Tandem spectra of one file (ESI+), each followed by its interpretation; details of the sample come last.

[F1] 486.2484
119.0858 100 C9H11+
105.0703 78 C8H9+
97.0653 57 C6H9O+
192.1023 54 C11H14NO2+
81.0706 48 C6H9+
107.0859 44 C8H11+
95.0861 38 C7H11+
91.0547 38 C7H7+
93.0704 37 C7H9+
109.0652 35 C7H9O+
79.0549 34 C6H7+
161.1327 34 C12H17+
75.0448 31 C3H7O2+
147.0804 30 C10H11O+
133.1010 30 C10H13+
175.0753 29 C11H11O2+
321.2979 29
95.0498 27 C6H7O+
159.1167 26 C12H15+
109.1015 26 C8H13+
131.0857 25 C10H11+
193.1056 25
121.1013 24 C9H13+
293.1738 21
175.1119 21 C12H15O+
374.1935 20
120.0891 19
121.0650 19 C8H9O+
Tentative composition C27H36NO7+. Retention time: 11.2 min.
Structure candidates for C27H35NO7 [M+H]+, most likely first: 10% CC12CCC(=O)C=C1CCC1C2CCC2(C)C(OC(=O)CCC(=O)ON3C(=O)CCC3=O)CCC12; 3% CC12CCC(=O)C=C1CCC1C2CCC2(C)C(OC(=O)CCC(=O)On3c(O)ccc3O)CCC12; 87% other

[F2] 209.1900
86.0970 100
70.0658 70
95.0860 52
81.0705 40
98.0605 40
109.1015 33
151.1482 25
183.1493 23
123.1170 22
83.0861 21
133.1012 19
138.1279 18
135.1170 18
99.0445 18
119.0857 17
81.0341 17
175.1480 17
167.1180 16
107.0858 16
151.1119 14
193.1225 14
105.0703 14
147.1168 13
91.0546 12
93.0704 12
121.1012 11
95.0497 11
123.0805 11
Fragments with one fitting formula: 151.1482 C11H19+, 151.1119 C10H15O+, 138.1279 C9H16N+, 135.1170 C10H15+, 123.1170 C9H15+, 123.0805 C8H11O+, 121.1012 C9H13+, 109.1015 C8H13+, 107.0858 C8H11+, 95.0860 C7H11+, 95.0497 C6H7O+, 93.0704 C7H9+, 83.0861 C6H11+, 81.0705 C6H9+, 81.0341 C5H5O+. Retention time: 11.1 min.

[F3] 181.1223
116.9722 100
121.1014 72 C9H13+ (C2H4O2 lost)
107.0859 60 C8H11+ (C3H6O2 lost)
181.1224 54 precursor
93.0704 51 C7H9+ (C4H8O2 lost)
123.0806 45 C8H11O+ (C3H6O lost)
81.0705 35 C6H9+
83.0497 35 C5H7O+ (C6H10O lost)
79.0548 34 C6H7+
135.1169 33 C10H15+ (CH2O2 lost)
111.0808 32 C7H11O+ (C4H6O lost)
163.1117 32 C11H15O+ (H2O lost)
135.0806 30 C9H11O+ (C2H6O lost)
139.9879 28
95.0860 25 C7H11+ (C4H6O2 lost)
163.0753 22
145.1013 19 C11H13+ (2 H2O lost)
91.0547 18 C7H7+ (C4H10O2 lost)
97.0652 17 C6H9O+ (C5H8O lost)
121.0651 16 C8H9O+ (C3H8O lost)
163.1481 16
139.0391 15
83.0861 14 C6H11+ (C5H6O2 lost)
123.1170 11 C9H15+ (C2H2O2 lost)
95.0497 11 C6H7O+ (C5H10O lost)
125.0597 11 C7H9O2+ (C4H8 lost)
109.1015 11 C8H13+ (C3H4O2 lost)
105.0704 11 C8H9+ (C3H8O2 lost)
Ion C11H17O2+, likely [M+H]+ of C11H16O2; structure open. Retention time: 10.9 min.
Structure candidates for C11H16O2 [M+H]+, most likely first: 11% Dihydroactinidiolide, CC1(C)CCCC2(C)OC(=O)C=C12; 89% other

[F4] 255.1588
95.0860 100 C7H11+
109.1015 64 C8H13+
81.0705 56 C6H9+
199.1119 43
183.1745 40 C12H23O+ (C2O3 lost)
119.0858 35 C9H11+
133.1013 34 C10H13+
83.0861 32 C6H11+
165.1638 32 C12H21+ (C2H2O4 lost)
183.0586 30
145.1014 28 C11H13+
189.1639 24
105.0704 24 C8H9+
121.1014 24 C9H13+
173.1325 22 C13H17+ (CH6O4 lost)
107.0858 21 C8H11+
159.1168 21 C12H15+ (C2H8O4 lost)
131.0858 21 C10H11+
157.1016 20 C12H13+ (C2H10O4 lost)
229.1336 20
171.1169 19 C13H15+ (CH8O4 lost)
93.0704 18 C7H9+
123.1172 17 C9H15+
239.1802 17
91.0546 17 C7H7+
183.1170 16 C14H15+ (H8O4 lost)
161.1323 15 C12H17+ (C2H6O4 lost)
155.0705 15 C8H11O3+
Ion C14H23O4+, likely [M+H]+ of C14H22O4; structure open. Retention time: 11.2 min.

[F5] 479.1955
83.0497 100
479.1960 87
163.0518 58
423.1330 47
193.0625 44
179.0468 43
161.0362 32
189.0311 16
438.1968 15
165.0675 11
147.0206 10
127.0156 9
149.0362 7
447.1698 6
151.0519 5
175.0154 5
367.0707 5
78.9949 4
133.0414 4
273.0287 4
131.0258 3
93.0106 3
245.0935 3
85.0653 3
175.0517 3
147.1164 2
Losses from the precursor: C4H8 to 423.1330. Fragments with one fitting formula: 83.0497 C5H7O+. Candidate ion formulas, none certain: C21H37O8P2+, score 0.27. Retention time: 11.2 min.

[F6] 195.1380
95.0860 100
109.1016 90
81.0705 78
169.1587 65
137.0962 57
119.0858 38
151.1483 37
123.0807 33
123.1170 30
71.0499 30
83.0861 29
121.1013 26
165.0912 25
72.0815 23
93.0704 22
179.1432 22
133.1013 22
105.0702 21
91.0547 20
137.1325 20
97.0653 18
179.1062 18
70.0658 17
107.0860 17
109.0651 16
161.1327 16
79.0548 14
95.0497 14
Losses from the precursor: CO2 to 151.1483. Fragments with one fitting formula: 161.1327 C12H17+, 151.1483 C11H19+, 137.1325 C10H17+, 137.0962 C9H13O+, 133.1013 C10H13+, 123.1170 C9H15+, 123.0807 C8H11O+, 121.1013 C9H13+, 119.0858 C9H11+, 109.1016 C8H13+, 109.0651 C7H9O+, 107.0860 C8H11+, 105.0702 C8H9+, 97.0653 C6H9O+, 95.0860 C7H11+, 95.0497 C6H7O+, 93.0704 C7H9+, 91.0547 C7H7+, 83.0861 C6H11+, 81.0705 C6H9+, 79.0548 C6H7+, 72.0815 C4H10N+. Possible markers: 91.0547 (benzyl or tropylium). Retention time: 11.1 min.

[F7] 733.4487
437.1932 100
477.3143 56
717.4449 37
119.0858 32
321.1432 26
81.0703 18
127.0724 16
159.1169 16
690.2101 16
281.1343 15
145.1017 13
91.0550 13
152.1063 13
Tentative composition C39H66NaO11+. A better scan would help confirm this. Retention time: 11.2 min.

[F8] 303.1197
303.1202 100 precursor
107.0859 12 C8H11+
95.0860 11 C7H11+
119.0859 11 C9H11+
81.0706 10 C6H9+
121.1015 9 C9H13+
109.1014 9 C8H13+
105.0702 8 C8H9+
159.1174 8 C12H15+
93.0705 8 C7H9+
133.1017 6 C10H13+
145.1011 6 C11H13+
285.2206 5
123.1167 5 C9H15+
91.0548 5 C7H7+
147.1165 5 C11H15+
83.0862 5 C6H11+
161.0961 4 C11H13O+
149.0962 4 C10H13O+
135.1170 4 C10H15+
131.0856 4 C10H11+
135.0804 4 C9H11O+
79.0548 4 C6H7+
161.1325 4 C12H17+
123.0806 4 C8H11O+
117.0701 4 C9H9+
157.1015 3 C12H13+
229.0263 3
Ion C15H20NaO5+, likely [M+Na]+ of C15H20O5; structure open. Retention time: 11.2 min.

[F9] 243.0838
226.0811 100 C15H14S+•
243.0838 65 precursor
211.0576 29 C14H11S+ (CH4O lost)
197.0422 8 C13H9S+ (C2H6O lost)
81.0705 2
95.0860 2
183.0996 2
Ion C15H15OS+, likely [M+H]+ of C15H14OS; structure open. Retention time: 11.3 min.
Structure candidates for C15H14OS [M+H]+, most likely first: 10% 9,9-dimethylthioxanthene 10-oxide, CC1(C)c2ccccc2S(=O)c2ccccc21; 7% 2,7-dimethyl-9H-thioxanthene 10-oxide, Cc1ccc2c(c1)Cc1cc(C)ccc1S2=O; 4% 2-ethyl-8-methyldibenzothiophene 5-oxide, CCc1ccc2c(c1)-c1cc(C)ccc1S2=O; 4% 1,2-dimethyl-9H-thioxanthene 10-oxide, Cc1ccc2c(c1C)Cc1ccccc1S2=O; 75% other

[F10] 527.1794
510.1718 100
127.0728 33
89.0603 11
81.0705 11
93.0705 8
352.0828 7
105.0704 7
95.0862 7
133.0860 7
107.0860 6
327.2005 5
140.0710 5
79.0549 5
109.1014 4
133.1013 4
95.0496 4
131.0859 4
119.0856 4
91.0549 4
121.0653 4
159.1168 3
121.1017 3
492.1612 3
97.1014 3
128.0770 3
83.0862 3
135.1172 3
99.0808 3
Fragments with one fitting formula: 140.0710 C7H10NO2+, 133.0860 C6H13O3+, 107.0860 C8H11+, 105.0704 C8H9+, 95.0862 C7H11+, 93.0705 C7H9+, 89.0603 C4H9O2+, 81.0705 C6H9+. Retention time: 11.0 min.

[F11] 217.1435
125.0963 100 C8H13O+ (C3H8O3 lost)
97.1016 86 C7H13+
203.1278 51 C10H19O4+ (CH2 lost)
107.0859 46 C8H11+
199.1481 31
83.0861 29 C6H11+
135.0805 27 C9H11O+ (C2H10O3 lost)
133.1012 24 C10H13+ (CH8O4 lost)
161.0961 22
157.1013 19
119.0857 19 C9H11+ (C2H10O4 lost)
81.0705 18 C6H9+
93.0704 16 C7H9+
153.0910 15 C9H13O2+ (C2H8O2 lost)
79.0549 15 C6H7+
105.0703 15 C8H9+
147.1168 15
189.1640 13
159.1167 13
95.0860 12 C7H11+
143.0856 11
173.1326 10
109.1015 10 C8H13+
171.1167 9
175.1120 9
121.1014 8 C9H13+ (C2H8O4 lost)
91.0548 8 C7H7+
83.0497 8 C5H7O+
[M+H]+ of C11H20O4; a weak lead is 10-Methoxy-10-oxodecanoic acid, COC(=O)CCCCCCCCC(=O)O or something close to it. Retention time: 11.0 min.
Structure candidates for C11H20O4 [M+H]+, most likely first: 16% Dimethyl azelate, COC(=O)CCCCCCCC(=O)OC; 7% azelaic acid monoethyl ester, CCOC(=O)CCCCCCCC(=O)O; 6% 10-Methoxy-10-oxodecanoic acid, COC(=O)CCCCCCCCC(=O)O; 71% other

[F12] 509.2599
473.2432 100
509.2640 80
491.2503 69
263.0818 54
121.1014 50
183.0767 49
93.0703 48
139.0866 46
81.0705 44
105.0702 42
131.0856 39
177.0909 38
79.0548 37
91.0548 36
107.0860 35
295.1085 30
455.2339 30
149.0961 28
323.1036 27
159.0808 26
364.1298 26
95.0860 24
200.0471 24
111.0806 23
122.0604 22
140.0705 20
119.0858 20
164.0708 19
Losses from the precursor: H2O to 491.2503. Fragments with one fitting formula: 149.0961 C10H13O+, 140.0705 C7H10NO2+, 139.0866 C7H11N2O+, 131.0856 C10H11+, 122.0604 C7H8NO+, 121.1014 C9H13+, 119.0858 C9H11+, 111.0806 C7H11O+, 107.0860 C8H11+, 105.0702 C8H9+, 95.0860 C7H11+, 93.0703 C7H9+, 91.0548 C7H7+, 81.0705 C6H9+, 79.0548 C6H7+. Possible markers: 91.0548 (benzyl or tropylium). Retention time: 11.3 min.

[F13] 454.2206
159.1170 100 C12H15+
107.0859 85 C8H11+
172.0884 79 C12H12O+•
422.1964 70 C25H28NO5+ (CH4O lost)
187.1115 61 C13H15O+
404.1858 59 C25H26NO4+ (CH6O2 lost)
248.0969 47
81.0705 45 C6H9+
89.0603 41
93.0704 35 C7H9+
105.0702 35 C8H9+
239.1480 35
152.0341 31 C7H6NO3+
418.4073 30
86.0970 29 C5H12N+
131.0857 29 C10H11+
91.0547 28 C7H7+
119.0858 28 C9H11+
95.0861 27 C7H11+
376.1917 26 C24H26NO3+ (C2H6O3 lost)
308.1183 26
70.0659 24 C4H8N+
109.1018 24 C8H13+
232.0614 23 C12H10NO4+
210.1861 22 C13H24NO+
436.4159 22
338.1400 21 C20H20NO4+
133.0863 21
Tentative composition C26H32NO6+. Retention time: 11.0 min.

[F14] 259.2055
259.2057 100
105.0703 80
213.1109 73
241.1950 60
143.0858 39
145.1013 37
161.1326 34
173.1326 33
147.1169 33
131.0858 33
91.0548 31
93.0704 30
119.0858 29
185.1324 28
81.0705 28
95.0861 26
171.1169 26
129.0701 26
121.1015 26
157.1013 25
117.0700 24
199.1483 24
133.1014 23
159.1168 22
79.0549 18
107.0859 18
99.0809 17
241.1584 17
Losses from the precursor: H2O to 241.1950. Fragments with one fitting formula: 173.1326 C13H17+, 171.1169 C13H15+, 161.1326 C12H17+, 159.1168 C12H15+, 157.1013 C12H13+, 147.1169 C11H15+, 145.1013 C11H13+, 143.0858 C11H11+, 133.1014 C10H13+, 131.0858 C10H11+, 129.0701 C10H9+, 121.1015 C9H13+, 119.0858 C9H11+, 117.0700 C9H9+, 107.0859 C8H11+, 105.0703 C8H9+, 99.0809 C6H11O+, 95.0861 C7H11+, 93.0704 C7H9+, 91.0548 C7H7+, 81.0705 C6H9+, 79.0549 C6H7+. Possible markers: 91.0548 (benzyl or tropylium). Retention time: 11.3 min.

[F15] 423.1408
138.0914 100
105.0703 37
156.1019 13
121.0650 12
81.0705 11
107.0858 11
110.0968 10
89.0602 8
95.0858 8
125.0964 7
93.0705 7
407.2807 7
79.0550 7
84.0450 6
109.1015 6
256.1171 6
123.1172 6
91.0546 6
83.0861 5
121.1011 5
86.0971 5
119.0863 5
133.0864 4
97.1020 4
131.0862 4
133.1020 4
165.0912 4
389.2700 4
Tentative composition C22H24NaO7+. A better scan would help confirm this. Some main peaks are unassigned, so the spectrum may be mixed. Retention time: 11.1 min.

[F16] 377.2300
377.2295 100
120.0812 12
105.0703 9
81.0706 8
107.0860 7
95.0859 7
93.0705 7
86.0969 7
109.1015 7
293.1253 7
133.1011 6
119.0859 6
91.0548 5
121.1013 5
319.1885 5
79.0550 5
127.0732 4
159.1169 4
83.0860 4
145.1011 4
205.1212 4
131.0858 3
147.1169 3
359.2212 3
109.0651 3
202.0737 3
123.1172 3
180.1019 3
Losses from the precursor: H2O to 359.2212. Fragments with one fitting formula: 159.1169 C12H15+, 147.1169 C11H15+, 145.1011 C11H13+, 133.1011 C10H13+, 131.0858 C10H11+, 123.1172 C9H15+, 121.1013 C9H13+, 120.0812 C8H10N+, 119.0859 C9H11+, 109.1015 C8H13+, 109.0651 C7H9O+, 107.0860 C8H11+, 105.0703 C8H9+, 95.0859 C7H11+, 93.0705 C7H9+, 91.0548 C7H7+, 86.0969 C5H12N+, 83.0860 C6H11+, 81.0706 C6H9+, 79.0550 C6H7+. Possible markers: 120.0812 (phenylalanine immonium), 91.0548 (benzyl or tropylium), 86.0969 (leucine or isoleucine immonium). Retention time: 10.9 min.

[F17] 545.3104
177.0911 100 C11H13O2+
121.1014 73 C9H13+
149.0962 49 C10H13O+
93.0704 43 C7H9+
131.0857 33 C10H11+
105.0703 31 C8H9+
107.0859 31 C8H11+
159.0805 22 C11H11O+
91.0547 20 C7H7+
83.0497 16 C5H7O+
79.0549 15 C6H7+
121.0651 15 C8H9O+
81.0705 14 C6H9+
163.1118 14 C11H15O+
195.1016 13 C11H15O3+
109.0652 12 C7H9O+
119.0859 11 C9H11+
133.0649 9 C9H9O+
483.2740 9 C29H39O6+ (C2H6O2 lost)
95.0859 9 C7H11+
95.0497 8 C6H7O+
107.0494 8 C7H7O+
133.1012 8 C10H13+
135.0805 8 C9H11O+
161.1322 7 C12H17+
207.1381 5 C13H19O2+
123.0807 5 C8H11O+
139.1117 4 C9H15O+
Tentative composition C31H45O8+. Retention time: 11.3 min.

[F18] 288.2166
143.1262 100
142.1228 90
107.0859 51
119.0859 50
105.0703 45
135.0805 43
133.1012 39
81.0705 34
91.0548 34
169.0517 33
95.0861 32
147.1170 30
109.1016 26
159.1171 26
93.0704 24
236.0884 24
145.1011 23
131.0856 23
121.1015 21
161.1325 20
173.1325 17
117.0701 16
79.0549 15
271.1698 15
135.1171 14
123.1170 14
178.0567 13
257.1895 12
Fragments with one fitting formula: 142.1228 C8H16NO+, 123.1170 C9H15+, 109.1016 C8H13+, 95.0861 C7H11+, 81.0705 C6H9+, 79.0549 C6H7+. Retention time: 11.2 min.

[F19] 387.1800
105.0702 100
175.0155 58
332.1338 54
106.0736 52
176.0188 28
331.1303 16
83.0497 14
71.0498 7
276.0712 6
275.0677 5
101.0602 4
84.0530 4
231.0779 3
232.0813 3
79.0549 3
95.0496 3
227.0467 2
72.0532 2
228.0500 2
Ion C22H27O6+, likely [M+H]+ of C22H26O6; structure open. Some main peaks are unassigned, so the spectrum may be mixed. Retention time: 11.0 min.

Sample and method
Organism listed for the study: Streptomyces
MS platform: Q Exactive
Extract: methanol
Title: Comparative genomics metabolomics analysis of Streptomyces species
